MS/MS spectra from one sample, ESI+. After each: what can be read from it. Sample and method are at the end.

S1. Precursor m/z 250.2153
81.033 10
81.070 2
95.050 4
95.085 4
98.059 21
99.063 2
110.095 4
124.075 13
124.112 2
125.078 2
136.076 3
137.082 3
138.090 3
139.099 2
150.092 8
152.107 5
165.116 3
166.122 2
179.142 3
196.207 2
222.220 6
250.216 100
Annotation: Tentatively the lipid FA 12:2 amide of pyrrolidine (C16H27NO, [M+H]+). Observed at 447 s.
Assigned peaks: 250.216 C16H28NO+ (precursor); 222.220 C15H28N+ (CO lost); 179.142 C12H19O+ (C4H9N lost); 166.122 C10H16NO+ (C6H12 lost); 152.107 C9H14NO+ (C7H14 lost); 150.092 C9H12NO+ (C7H16 lost); 138.090 C8H12NO+ (C8H16 lost); 136.076 C8H10NO+ (C8H18 lost); 124.112 C8H14N+ (C8H14O lost); 124.075 C7H10NO+ (C9H18 lost); 110.095 C7H12N+ (C9H16O lost); 98.059 C5H8NO+ (C11H20 lost); 95.085 C7H11+ (C9H17NO lost); 95.050 C6H7O+ (C10H21N lost); 81.070 C6H9+ (C10H19NO lost); 81.033 C5H5O+ (C11H23N lost)

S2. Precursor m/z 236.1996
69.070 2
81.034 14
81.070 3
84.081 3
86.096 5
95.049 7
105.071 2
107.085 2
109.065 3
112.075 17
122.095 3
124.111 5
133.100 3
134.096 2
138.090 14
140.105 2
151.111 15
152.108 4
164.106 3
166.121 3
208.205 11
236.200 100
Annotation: Probably FA 10:2 amide of piperidine, C15H25NO, as [M+H]+. Observed at 425 s.
Assigned peaks: 236.200 C15H26NO+ (precursor); 208.205 C14H26N+ (CO lost); 166.121 C10H16NO+ (C5H10 lost); 164.106 C10H14NO+ (C5H12 lost); 151.111 C10H15O+ (C5H11N lost); 140.105 C8H14NO+ (C7H12 lost); 138.090 C8H12NO+ (C7H14 lost); 134.096 C9H12N+ (C6H14O lost); 133.100 C10H13+ (C5H13NO lost); 124.111 C8H14N+ (C7H12O lost); 122.095 C8H12N+ (C7H14O lost); 112.075 C6H10NO+ (C9H16 lost); 109.065 C7H9O+ (C8H17N lost); 107.085 C8H11+ (C7H15NO lost); 105.071 C8H9+ (C7H17NO lost); 95.049 C6H7O+ (C9H19N lost); 86.096 C5H12N+ (C10H14O lost); 84.081 C5H10N+ (C10H16O lost); 81.070 C6H9+ (C9H17NO lost); 81.034 C5H5O+ (C10H21N lost); 69.070 C5H9+ (C10H17NO lost)

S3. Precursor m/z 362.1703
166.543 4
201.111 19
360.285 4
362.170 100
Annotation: Tentatively Dehydropipernonaline, O=C(C=CC=CCCC=Cc1ccc2c(c1)OCO2)N1CCCCC1 (C21H25NO3, [M+Na]+). Likely class: Benzodioxoles. Another ion of the same compound would help confirm this. Observed at 422 s.

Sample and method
Source given for the study: food fermentation metagenome
Acquired on: maXis
Preparation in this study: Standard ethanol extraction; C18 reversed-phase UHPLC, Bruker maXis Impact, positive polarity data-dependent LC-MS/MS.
Extract: ethanol
Method: maXis Impact, C18 RP-UHPLC, positive mode LC-MS/MS
Dose: 10 uL injection
Study: GFOP - Food - Plate4 fermented
MassIVE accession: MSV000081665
